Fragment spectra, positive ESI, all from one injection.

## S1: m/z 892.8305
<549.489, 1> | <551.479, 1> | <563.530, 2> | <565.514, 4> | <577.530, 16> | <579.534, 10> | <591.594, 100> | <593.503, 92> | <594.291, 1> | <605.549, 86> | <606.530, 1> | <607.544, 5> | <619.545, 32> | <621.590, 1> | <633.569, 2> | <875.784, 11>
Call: Composition C56H110NO6+; not identified further. Class: Glycerolipids. A better scan would help confirm this. Confidence 0.98. RT 1723 s.
Fragment ions: 605.549 = C39H73O4+; 593.503 = C36H67NO5+•; 579.534 = C37H71O4+

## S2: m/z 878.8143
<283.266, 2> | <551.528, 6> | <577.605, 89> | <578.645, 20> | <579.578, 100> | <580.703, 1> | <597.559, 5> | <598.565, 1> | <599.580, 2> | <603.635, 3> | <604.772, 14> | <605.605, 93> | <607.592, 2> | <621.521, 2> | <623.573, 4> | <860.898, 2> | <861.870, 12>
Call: Ion formula probably C55H108NO6+. A better scan would help confirm this. RT 1729 s.

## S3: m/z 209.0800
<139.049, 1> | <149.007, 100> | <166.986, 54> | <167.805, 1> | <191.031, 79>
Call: Composition C11H13O4+; not identified further. A better scan would help confirm this. Some main peaks are unassigned, so the spectrum may be mixed. RT 1726 s.

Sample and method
Acquired on: LTQ Velos ETD
Sample metadata: run type: pooled QC; method: LC-MS/MS lipidomics positive mode
Dataset: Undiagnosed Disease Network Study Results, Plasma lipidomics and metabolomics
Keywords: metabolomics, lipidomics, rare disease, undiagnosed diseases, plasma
